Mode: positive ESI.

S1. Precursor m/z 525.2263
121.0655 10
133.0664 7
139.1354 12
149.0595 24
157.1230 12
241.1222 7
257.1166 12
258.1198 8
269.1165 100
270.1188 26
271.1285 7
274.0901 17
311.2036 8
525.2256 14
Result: Best ion formula, uncertain: C33H33O6+. Eluted at 4.2 min.
Peak formulas, by exact mass: 525.2256 = precursor; 269.1165 = C17H17O3+; 257.1166 = C16H17O3+; 241.1222 = C16H17O2+; 157.1230 = C9H17O2+; 149.0595 = C9H9O2+; 121.0655 = C8H9O+
Candidates for C33H32O6 [M+H]+, with the chance of each: Cc1cc(Cc2cc(C)c(O)c(C=O)c2)c(O)c(Cc2cc(C)cc(Cc3cc(C)c(O)c(C=O)c3)c2O)c1: 10%; something else: 90%

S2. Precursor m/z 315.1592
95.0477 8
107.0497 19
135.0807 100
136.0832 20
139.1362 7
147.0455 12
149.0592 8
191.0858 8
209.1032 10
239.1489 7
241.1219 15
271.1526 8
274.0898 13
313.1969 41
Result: Best ion formula, uncertain: C19H23O4+. Eluted at 4.4 min.
Peak formulas, by exact mass: 241.1219 = C16H17O2+ (C3H6O2 lost); 149.0592 = C9H9O2+; 107.0497 = C7H7O+

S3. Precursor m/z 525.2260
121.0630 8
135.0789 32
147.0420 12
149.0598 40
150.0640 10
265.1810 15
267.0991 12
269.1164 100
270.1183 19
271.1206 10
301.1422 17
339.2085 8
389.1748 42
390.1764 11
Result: Likely formula C33H32O6 ([M+H]+, ion C33H33O6+). Eluted at 5.2 min.
Peak formulas, by exact mass: 389.1748 = C25H25O4+; 339.2085 = C26H27+; 301.1422 = C18H21O4+; 269.1164 = C17H17O3+; 149.0598 = C9H9O2+

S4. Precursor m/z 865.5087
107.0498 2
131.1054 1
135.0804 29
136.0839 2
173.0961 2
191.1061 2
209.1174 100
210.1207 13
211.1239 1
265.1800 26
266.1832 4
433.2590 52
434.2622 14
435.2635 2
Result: Likely formula C25H36O6 ([2M+H]+, ion C50H73O12+). This ion alone may not settle the call. Eluted at 3.7 min.
Peak formulas, by exact mass: 433.2590 = C25H37O6+; 265.1800 = C16H25O3+; 209.1174 = C12H17O3+

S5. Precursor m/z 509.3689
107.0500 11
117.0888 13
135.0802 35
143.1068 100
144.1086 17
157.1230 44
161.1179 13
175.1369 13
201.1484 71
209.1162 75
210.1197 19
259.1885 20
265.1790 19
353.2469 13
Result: By mass alone: 161.1179 C8H17O3+, 157.1230 C9H17O2+, 107.0500 C7H7O+. Eluted at 3.7 min.

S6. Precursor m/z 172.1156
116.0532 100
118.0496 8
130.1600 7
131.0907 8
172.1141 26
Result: Likely formula C9H17NS ([M+H]+, ion C9H18NS+). Eluted at 4.2 min.
Peak formulas, by exact mass: 172.1141 = precursor; 116.0532 = C5H10NS+ (C4H8 lost)
Candidates for C9H17NS [M+H]+, with the chance of each: CC1=NC(CC(C)C)SC1C: 15%; something else: 85%

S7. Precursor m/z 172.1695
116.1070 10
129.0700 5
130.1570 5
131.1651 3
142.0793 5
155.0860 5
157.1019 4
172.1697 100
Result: Likely formula C10H21NO ([M+H]+, ion C10H22NO+). Eluted at 3.9 min.

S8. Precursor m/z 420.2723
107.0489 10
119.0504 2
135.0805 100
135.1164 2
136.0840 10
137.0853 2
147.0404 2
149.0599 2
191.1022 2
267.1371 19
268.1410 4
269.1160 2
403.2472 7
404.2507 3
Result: Unknown. Eluted at 4.4 min.

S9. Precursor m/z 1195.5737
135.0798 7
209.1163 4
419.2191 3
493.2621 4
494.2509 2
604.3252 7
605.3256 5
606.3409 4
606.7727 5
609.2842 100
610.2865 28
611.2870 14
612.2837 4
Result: Ion formula C72H84NaO14+; adduct and structure open. This ion alone may not settle the call. Some main peaks are unassigned, so the spectrum may be mixed. Eluted at 4.6 min.

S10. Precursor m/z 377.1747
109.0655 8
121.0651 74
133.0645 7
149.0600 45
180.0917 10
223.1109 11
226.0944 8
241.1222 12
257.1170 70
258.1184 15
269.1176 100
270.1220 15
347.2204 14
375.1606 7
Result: Formula candidates: C16H29N2O6S+ 0.15. By mass alone: 121.0651 C8H9O+, 109.0655 C7H9O+. Eluted at 4.1 min.

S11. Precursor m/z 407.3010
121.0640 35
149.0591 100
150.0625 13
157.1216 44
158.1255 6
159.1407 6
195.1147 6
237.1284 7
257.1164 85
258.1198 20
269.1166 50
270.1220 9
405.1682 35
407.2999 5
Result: Best ion formula, uncertain: C21H43O7+. This ion alone may not settle the call. Some main peaks are unassigned, so the spectrum may be mixed. Eluted at 3.6 min.

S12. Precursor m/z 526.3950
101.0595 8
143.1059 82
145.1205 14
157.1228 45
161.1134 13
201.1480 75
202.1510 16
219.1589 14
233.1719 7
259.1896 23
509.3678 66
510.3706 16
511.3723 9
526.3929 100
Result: Formula candidates: C30H53N3NaO3+ 0.10. Precursor loses NH3 to 509.3678. By mass alone: 157.1228 C9H17O2+. Eluted at 3.7 min.

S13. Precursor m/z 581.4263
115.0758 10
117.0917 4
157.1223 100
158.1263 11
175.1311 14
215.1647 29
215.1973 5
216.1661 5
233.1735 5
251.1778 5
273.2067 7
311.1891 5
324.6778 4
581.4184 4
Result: Likely formula C30H60O10 ([M+H]+, ion C30H61O10+). Likely class: Organooxygen compounds. Eluted at 4.9 min.
Peak formulas, by exact mass: 273.2067 = C15H29O4+; 251.1778 = C19H23+; 233.1735 = C12H25O4+; 215.1647 = C12H23O3+; 157.1223 = C9H17O2+; 117.0917 = C6H13O2+; 115.0758 = C6H11O2+
Candidates, with the chance of each: C=CCOCC(C)OCC(C)OCC(C)OCC(C)OCC(C)OCC(C)OCC(C)OCC(C)OCC(C)O as [M+H]+ (in silico): 13%; C=CCOC(C)COC(C)COC(C)COC(C)COC(C)COC(C)COC(C)COC(C)COC(C)CO as [M+H]+ (in silico): 4%; PPG (10), CC(O)COC(C)COC(C)COC(C)COC(C)COC(C)COC(C)COC(C)COC(C)COC(C)CO as [M+H-H2O]+: 3%; something else: 80%

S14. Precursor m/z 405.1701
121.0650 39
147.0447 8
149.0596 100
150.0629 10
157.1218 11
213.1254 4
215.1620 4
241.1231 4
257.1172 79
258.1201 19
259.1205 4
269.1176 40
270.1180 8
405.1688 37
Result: Unassigned. Eluted at 3.6 min.

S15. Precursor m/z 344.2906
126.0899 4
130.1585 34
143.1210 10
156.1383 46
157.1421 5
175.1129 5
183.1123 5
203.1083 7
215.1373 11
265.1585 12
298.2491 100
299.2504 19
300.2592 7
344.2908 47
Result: Formula candidates: C18H38N3O3+ 0.21. Precursor loses C2H6O to 298.2491. By mass alone: 130.1585 C8H20N+. Eluted at 4.1 min.

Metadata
Species: Cyanobacteria
Acquired on: maXis
Dataset: Cyanobacteria Plate 32 33 34
